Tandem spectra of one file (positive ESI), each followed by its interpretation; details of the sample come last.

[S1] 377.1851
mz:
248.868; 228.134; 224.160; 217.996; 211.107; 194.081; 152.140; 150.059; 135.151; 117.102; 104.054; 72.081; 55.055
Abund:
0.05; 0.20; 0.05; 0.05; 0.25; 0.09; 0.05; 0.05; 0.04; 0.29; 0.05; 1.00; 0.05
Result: Tentatively Val-Gln-Met, CSCCC(NC(=O)C(CCC(N)=O)NC(=O)C(N)C(C)C)C(=O)O or a related isomer (C15H28N4O5S, [M+H]+). Confidence 0.51. RT = 71 s.
Possible structures for C15H28N4O5S [M+H]+ (probability): Val-Gln-Met, CSCCC(NC(=O)C(CCC(N)=O)NC(=O)C(N)C(C)C)C(=O)O, p=0.51; other, p=0.49
Peak assignments: 228.134 = C10H18N3O3+ (C5H11NO2S lost); 211.107 = C10H15N2O3+ (C5H14N2O2S lost); 194.081 = C10H12NO3+ (C5H17N3O2S lost); 150.059 = C5H12NO2S+; 117.102 = C5H13N2O+; 104.054 = C4H10NS+; 72.081 = C4H10N+; 55.055 = C4H7+

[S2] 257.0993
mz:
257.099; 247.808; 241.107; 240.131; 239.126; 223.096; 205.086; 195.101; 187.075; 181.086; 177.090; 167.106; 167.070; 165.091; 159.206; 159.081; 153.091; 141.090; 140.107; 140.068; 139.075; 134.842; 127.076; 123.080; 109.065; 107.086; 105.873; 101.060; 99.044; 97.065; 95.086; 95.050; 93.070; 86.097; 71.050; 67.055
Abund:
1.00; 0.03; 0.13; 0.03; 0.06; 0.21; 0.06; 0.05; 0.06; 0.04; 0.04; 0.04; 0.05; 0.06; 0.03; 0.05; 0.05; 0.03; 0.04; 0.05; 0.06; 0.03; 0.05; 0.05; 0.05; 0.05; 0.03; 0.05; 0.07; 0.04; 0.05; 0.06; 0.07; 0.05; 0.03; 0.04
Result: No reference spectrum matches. No formula scored well. Fragments with one fitting formula: 127.076 C7H11O2+, 107.086 C8H11+, 101.060 C5H9O2+, 99.044 C5H7O2+, 97.065 C6H9O+, 95.086 C7H11+, 95.050 C6H7O+, 93.070 C7H9+, 71.050 C4H7O+. RT = 131 s

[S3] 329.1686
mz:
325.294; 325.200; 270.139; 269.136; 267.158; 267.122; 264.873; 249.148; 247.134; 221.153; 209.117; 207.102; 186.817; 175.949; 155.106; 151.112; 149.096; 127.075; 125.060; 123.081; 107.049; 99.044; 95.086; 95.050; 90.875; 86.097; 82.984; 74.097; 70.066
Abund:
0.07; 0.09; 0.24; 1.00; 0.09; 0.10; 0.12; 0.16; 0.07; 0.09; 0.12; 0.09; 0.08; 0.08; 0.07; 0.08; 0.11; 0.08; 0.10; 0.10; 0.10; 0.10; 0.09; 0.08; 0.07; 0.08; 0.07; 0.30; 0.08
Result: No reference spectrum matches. No formula scored well. Fragments with one fitting formula: 151.112 C10H15O+, 127.075 C7H11O2+, 125.060 C7H9O2+, 123.081 C8H11O+, 107.049 C7H7O+, 99.044 C5H7O2+, 95.086 C7H11+, 95.050 C6H7O+, 86.097 C5H12N+, 70.066 C4H8N+. RT = 152 s

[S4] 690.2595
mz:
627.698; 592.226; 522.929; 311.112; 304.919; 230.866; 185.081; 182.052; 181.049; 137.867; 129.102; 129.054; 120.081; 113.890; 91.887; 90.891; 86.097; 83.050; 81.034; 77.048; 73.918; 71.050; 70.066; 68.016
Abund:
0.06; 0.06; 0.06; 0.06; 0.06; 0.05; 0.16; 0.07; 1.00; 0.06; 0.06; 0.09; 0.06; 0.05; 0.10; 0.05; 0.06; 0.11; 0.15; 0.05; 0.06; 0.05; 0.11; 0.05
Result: C30H44NO17+; most likely C30H40O17 as [M+NH4]+. No structure assigned. This scan alone may not settle the call. Confidence 0.92. RT = 177 s.
Possible structures for C30H40O17 [M+NH4]+ (probability): COc1cc(OC)c(OC2OC(COC(=O)c3cc(OC)c(OC4OC(C)C(O)C(O)C4O)c(OC)c3)C(O)C(O)C2O)c(OC)c1 (in silico), p=0.06; COc1cc(OC2OC(COC(=O)c3cc(OC)c(OC4OC(C)C(O)C(O)C4O)c(OC)c3)C(O)C(O)C2O)cc(OC)c1OC (in silico), p=0.06; other, p=0.88
Peak assignments: 311.112 = C15H19O7+; 185.081 = C9H13O4+; 181.049 = C9H9O4+; 129.054 = C6H9O3+; 83.050 = C5H7O+; 81.034 = C5H5O+; 71.050 = C4H7O+

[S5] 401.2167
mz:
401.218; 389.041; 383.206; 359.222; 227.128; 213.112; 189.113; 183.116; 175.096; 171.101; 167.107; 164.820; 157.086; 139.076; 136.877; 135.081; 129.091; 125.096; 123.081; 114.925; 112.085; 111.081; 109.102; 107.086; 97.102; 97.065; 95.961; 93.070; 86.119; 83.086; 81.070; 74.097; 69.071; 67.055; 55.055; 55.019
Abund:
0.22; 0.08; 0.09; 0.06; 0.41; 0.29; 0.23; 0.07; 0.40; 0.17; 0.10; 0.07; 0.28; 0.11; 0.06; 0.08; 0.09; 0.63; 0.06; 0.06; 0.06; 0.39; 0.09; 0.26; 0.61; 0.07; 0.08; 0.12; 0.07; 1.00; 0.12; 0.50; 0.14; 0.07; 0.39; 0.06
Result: Best ion formula, uncertain: C20H33O8+. Confidence 0.70. RT = 230 s.
Peak assignments: 401.218 = precursor; 383.206 = C20H31O7+ (H2O lost); 227.128 = C12H19O4+ (C8H14O4 lost); 213.112 = C11H17O4+ (C9H16O4 lost); 189.113 = C9H17O4+; 183.116 = C14H15+; 175.096 = C8H15O4+; 171.101 = C9H15O3+; 167.107 = C10H15O2+; 157.086 = C8H13O3+; 139.076 = C8H11O2+; 135.081 = C9H11O+; 129.091 = C7H13O2+; 125.096 = C8H13O+; 123.081 = C8H11O+; 111.081 = C7H11O+; 109.102 = C8H13+; 107.086 = C8H11+; 97.102 = C7H13+; 97.065 = C6H9O+; 93.070 = C7H9+; 83.086 = C6H11+; 81.070 = C6H9+; 69.071 = C5H9+; 67.055 = C5H7+; 55.055 = C4H7+; 55.019 = C3H3O+

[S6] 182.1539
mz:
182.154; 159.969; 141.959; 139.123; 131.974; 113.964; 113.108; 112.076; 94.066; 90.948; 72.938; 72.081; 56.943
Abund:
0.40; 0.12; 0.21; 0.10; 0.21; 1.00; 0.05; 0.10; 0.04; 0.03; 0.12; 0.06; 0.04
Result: Best ion formula, uncertain: C11H20NO+. Another ion of the same compound would help confirm this. Much of the strong signal is not assigned to this ion. RT = 272 s

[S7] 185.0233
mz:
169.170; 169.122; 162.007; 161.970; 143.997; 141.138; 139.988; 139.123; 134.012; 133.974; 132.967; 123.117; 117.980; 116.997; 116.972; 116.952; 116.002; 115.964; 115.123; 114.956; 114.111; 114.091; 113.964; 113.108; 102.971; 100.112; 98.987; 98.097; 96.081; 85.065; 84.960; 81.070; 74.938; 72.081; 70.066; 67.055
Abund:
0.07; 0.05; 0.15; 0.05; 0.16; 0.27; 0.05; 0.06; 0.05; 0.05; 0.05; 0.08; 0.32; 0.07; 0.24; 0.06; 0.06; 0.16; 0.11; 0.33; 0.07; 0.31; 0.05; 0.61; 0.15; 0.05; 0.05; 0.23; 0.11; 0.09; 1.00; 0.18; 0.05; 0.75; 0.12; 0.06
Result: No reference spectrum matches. No formula scored well. RT = 272 s

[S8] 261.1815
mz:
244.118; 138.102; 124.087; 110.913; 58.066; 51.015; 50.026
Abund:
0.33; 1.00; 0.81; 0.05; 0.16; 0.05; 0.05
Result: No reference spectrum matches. No formula scored well. Fragments with one fitting formula: 138.102 C7H12N3+, 124.087 C6H10N3+. RT = 494 s

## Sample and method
Sample origin: Homo sapiens
Mass spectrometer: Q Exactive
Study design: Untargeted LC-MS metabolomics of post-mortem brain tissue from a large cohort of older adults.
Sample metadata: material: brain tissue
Dataset: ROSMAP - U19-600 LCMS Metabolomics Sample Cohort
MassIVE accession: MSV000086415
